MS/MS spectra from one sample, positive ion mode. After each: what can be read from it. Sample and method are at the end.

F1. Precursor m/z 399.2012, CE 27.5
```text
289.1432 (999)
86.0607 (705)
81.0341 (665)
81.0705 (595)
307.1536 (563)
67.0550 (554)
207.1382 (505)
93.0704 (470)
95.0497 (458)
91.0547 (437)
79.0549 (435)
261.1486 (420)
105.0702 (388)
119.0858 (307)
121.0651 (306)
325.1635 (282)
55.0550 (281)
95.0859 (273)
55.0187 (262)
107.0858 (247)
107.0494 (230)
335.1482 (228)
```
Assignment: Best ion formula, uncertain: C20H31O8+.
Peak formulas, by exact mass: 55.0187 C3H3O+; 55.0550 C4H7+; 67.0550 C5H7+; 79.0549 C6H7+; 81.0341 C5H5O+; 81.0705 C6H9+; 91.0547 C7H7+; 93.0704 C7H9+; 95.0497 C6H7O+; 95.0859 C7H11+; 105.0702 C8H9+; 107.0494 C7H7O+; 107.0858 C8H11+; 119.0858 C9H11+; 121.0651 C8H9O+; 207.1382 C13H19O2+; 261.1486 C16H21O3+; 289.1432 C17H21O4+; 307.1536 C17H23O5+ loss of C3H8O3

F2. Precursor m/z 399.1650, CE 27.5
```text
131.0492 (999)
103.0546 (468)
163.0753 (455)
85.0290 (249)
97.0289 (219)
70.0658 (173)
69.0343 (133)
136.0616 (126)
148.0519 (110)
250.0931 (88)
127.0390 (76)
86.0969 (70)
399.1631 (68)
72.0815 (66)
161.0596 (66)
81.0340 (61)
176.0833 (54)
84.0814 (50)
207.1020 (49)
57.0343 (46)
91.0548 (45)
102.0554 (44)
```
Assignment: Fragments with one fitting formula: 136.0616 C5H6N5+, 127.0390 C6H7O3+, 103.0546 C8H7+, 97.0289 C5H5O2+, 86.0969 C5H12N+, 85.0290 C4H5O2+, 81.0340 C5H5O+.

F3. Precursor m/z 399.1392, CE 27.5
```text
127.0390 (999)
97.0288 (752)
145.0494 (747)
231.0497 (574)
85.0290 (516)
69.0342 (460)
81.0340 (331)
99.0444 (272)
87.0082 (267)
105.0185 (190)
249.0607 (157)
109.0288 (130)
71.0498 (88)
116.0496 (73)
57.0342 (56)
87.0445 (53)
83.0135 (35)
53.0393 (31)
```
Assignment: [M+NH4]+ of C17H19NO9; a weak lead is N#CC(OC1OC(COC(=O)CC(=O)O)C(O)C(O)C1O)c1ccccc1 or something close to it.
Peak formulas, by exact mass: 57.0342 C3H5O+; 69.0342 C4H5O+; 71.0498 C4H7O+; 81.0340 C5H5O+; 85.0290 C4H5O2+; 87.0082 C3H3O3+; 87.0445 C4H7O2+; 97.0288 C5H5O2+; 99.0444 C5H7O2+; 105.0185 C3H5O4+; 109.0288 C6H5O2+; 116.0496 C8H6N+; 127.0390 C6H7O3+; 145.0494 C6H9O4+; 231.0497 C9H11O7+; 249.0607 C9H13O8+
Structure candidates for C17H19NO9 [M+NH4]+, most likely first: N#CC(OC1OC(COC(=O)CC(=O)O)C(O)C(O)C1O)c1ccccc1: 70%; not listed: 30%

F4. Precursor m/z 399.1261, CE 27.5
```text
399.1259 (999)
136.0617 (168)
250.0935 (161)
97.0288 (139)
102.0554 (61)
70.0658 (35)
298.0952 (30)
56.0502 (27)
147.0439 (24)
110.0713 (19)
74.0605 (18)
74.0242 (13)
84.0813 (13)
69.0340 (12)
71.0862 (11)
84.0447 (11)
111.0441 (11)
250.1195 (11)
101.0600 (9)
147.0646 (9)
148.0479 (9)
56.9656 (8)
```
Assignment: Fragments with one fitting formula: 136.0617 C5H6N5+, 111.0441 C6H7O2+, 110.0713 C5H8N3+, 102.0554 C4H8NO2+, 101.0600 C5H9O2+, 97.0288 C5H5O2+, 84.0813 C5H10N+, 84.0447 C4H6NO+, 74.0605 C3H8NO+, 74.0242 C2H4NO2+, 69.0340 C4H5O+. Possible markers: 136.0617 (protonated adenine). Ranked ion formulas (unconfirmed): C14H19N6O8+ (82% of fragment height).

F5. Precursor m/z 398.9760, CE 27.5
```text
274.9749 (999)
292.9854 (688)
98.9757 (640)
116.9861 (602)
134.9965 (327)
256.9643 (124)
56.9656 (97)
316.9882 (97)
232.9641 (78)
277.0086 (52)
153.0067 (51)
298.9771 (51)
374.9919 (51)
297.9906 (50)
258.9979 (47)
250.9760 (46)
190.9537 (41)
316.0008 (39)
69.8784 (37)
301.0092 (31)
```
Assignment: Reads as inorganic or metal-containing ion.

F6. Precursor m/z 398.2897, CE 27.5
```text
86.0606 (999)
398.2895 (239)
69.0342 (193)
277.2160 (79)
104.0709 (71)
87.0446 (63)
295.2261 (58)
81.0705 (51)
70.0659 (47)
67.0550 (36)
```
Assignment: C22H40NO5+; most likely C22H39NO5 as [M+H]+. No structure assigned.
Peak formulas, by exact mass: 69.0342 C4H5O+; 70.0659 C4H8N+; 81.0705 C6H9+; 86.0606 C4H8NO+; 87.0446 C4H7O2+; 104.0709 C4H10NO2+; 277.2160 C18H29O2+; 398.2895 precursor

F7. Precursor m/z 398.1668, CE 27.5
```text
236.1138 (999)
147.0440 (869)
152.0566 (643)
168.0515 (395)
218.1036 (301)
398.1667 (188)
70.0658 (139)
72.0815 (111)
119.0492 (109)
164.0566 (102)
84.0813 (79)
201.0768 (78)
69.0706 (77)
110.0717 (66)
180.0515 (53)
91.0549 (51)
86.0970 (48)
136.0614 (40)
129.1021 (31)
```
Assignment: C16H24N5O7+; most likely C16H23N5O7 as [M+H]+. No structure assigned.
Peak formulas, by exact mass: 69.0706 C5H9+; 70.0658 C4H8N+; 72.0815 C4H10N+; 84.0813 C5H10N+; 86.0970 C5H12N+; 91.0549 C7H7+; 110.0717 C5H8N3+; 119.0492 C8H7O+; 147.0440 C9H7O2+; 218.1036 C10H12N5O+; 398.1667 precursor

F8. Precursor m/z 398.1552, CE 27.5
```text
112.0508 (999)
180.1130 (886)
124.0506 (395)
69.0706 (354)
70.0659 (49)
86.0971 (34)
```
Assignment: Ranked ion formulas (unconfirmed): C17H24N3O8+ (76% of fragment height). Top candidate: [M+H]+ of C17H23N3O8. If C17H24N3O8+: assigned ions: 180.1130 C9H14N3O+, 124.0506 C5H6N3O+, 112.0508 C4H6N3O+, 70.0659 C4H8N+, 69.0706 C5H9+.

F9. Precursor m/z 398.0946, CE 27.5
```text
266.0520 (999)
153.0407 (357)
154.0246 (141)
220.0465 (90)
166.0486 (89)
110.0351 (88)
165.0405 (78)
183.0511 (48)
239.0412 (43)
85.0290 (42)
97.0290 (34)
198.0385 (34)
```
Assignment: Fragments with one fitting formula: 110.0351 C4H4N3O+. Ranked ion formulas (unconfirmed): C15H20N5O4S2+ (91% of fragment height).

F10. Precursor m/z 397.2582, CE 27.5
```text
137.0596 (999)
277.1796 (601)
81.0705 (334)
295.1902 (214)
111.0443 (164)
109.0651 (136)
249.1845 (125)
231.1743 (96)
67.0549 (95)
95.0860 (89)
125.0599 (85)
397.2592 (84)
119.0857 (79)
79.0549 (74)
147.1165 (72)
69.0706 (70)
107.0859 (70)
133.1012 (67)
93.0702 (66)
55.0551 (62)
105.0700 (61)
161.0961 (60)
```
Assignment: C22H37O6+; most likely C22H36O6 as [M+H]+. No structure assigned.
Peak formulas, by exact mass: 55.0551 C4H7+; 67.0549 C5H7+; 69.0706 C5H9+; 79.0549 C6H7+; 81.0705 C6H9+; 93.0702 C7H9+; 95.0860 C7H11+; 105.0700 C8H9+; 107.0859 C8H11+; 109.0651 C7H9O+; 111.0443 C6H7O2+; 119.0857 C9H11+; 125.0599 C7H9O2+; 133.1012 C10H13+; 137.0596 C8H9O2+; 147.1165 C11H15+; 161.0961 C11H13O+; 231.1743 C16H23O+; 249.1845 C16H25O2+; 277.1796 C17H25O3+; 295.1902 C17H27O4+; 397.2592 precursor

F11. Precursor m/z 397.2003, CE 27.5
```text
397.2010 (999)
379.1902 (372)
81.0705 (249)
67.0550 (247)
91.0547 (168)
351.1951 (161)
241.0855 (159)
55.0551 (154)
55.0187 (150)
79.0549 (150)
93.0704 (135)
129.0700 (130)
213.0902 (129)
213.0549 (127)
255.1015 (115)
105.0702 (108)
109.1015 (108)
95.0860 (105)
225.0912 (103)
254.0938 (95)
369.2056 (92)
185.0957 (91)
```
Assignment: Best ion formula, uncertain: C24H29O5+.
Peak formulas, by exact mass: 55.0187 C3H3O+; 55.0551 C4H7+; 67.0550 C5H7+; 79.0549 C6H7+; 81.0705 C6H9+; 91.0547 C7H7+; 93.0704 C7H9+; 95.0860 C7H11+; 105.0702 C8H9+; 109.1015 C8H13+; 129.0700 C10H9+; 185.0957 C13H13O+; 213.0549 C13H9O3+; 225.0912 C15H13O2+; 241.0855 C15H13O3+; 254.0938 C16H14O3+•; 255.1015 C16H15O3+; 379.1902 C24H27O4+ loss of H2O; 397.2010 precursor

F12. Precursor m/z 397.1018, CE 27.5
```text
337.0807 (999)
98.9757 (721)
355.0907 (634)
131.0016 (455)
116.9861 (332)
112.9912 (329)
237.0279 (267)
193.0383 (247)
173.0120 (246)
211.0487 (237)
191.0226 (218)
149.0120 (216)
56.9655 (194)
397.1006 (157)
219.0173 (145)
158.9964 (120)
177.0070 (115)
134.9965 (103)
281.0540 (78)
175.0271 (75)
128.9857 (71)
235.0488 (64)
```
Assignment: Reads as calcium adduct ion (CaC13H25O11+).

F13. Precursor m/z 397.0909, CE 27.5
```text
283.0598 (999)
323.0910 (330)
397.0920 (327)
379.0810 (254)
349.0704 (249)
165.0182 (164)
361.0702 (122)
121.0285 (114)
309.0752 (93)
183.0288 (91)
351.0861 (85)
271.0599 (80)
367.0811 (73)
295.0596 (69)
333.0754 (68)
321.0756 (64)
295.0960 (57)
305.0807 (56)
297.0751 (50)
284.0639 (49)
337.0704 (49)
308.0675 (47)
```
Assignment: C21H17O8+; most likely C21H16O8 as [M+H]+. No structure assigned.
Peak formulas, by exact mass: 121.0285 C7H5O2+; 165.0182 C8H5O4+; 183.0288 C8H7O5+; 271.0599 C15H11O5+; 283.0598 C16H11O5+; 305.0807 C19H13O4+ loss of C2H4O4; 321.0756 C19H13O5+ loss of C2H4O3; 337.0704 C19H13O6+ loss of C2H4O2; 349.0704 C20H13O6+ loss of CH4O2; 351.0861 C20H15O6+ loss of CH2O2; 367.0811 C20H15O7+ loss of CH2O; 379.0810 C21H15O7+ loss of H2O; 397.0920 precursor

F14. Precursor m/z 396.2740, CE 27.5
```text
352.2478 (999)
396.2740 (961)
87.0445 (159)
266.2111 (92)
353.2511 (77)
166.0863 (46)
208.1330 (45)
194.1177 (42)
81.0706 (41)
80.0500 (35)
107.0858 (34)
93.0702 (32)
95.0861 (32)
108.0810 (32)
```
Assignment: The ion is C22H38NO5+.

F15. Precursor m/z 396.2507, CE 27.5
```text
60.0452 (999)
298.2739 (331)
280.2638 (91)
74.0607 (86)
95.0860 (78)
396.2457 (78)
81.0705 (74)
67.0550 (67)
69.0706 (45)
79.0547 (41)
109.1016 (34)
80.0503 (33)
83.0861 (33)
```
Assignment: Tentatively the lipid SPBP 18:1;O3 (C18H38NO6P, [M+H]+).
Peak formulas, by exact mass: 60.0452 C2H6NO+; 67.0550 C5H7+; 69.0706 C5H9+; 74.0607 C3H8NO+; 79.0547 C6H7+; 81.0705 C6H9+; 95.0860 C7H11+; 298.2739 C18H36NO2+ loss of H3PO4

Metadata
Species named by the depositors: Passiflora edulis
Instrument: Q Exactive
Study: Reference metabolome of Passiflora edulis, several tissues, redundant spectra removed
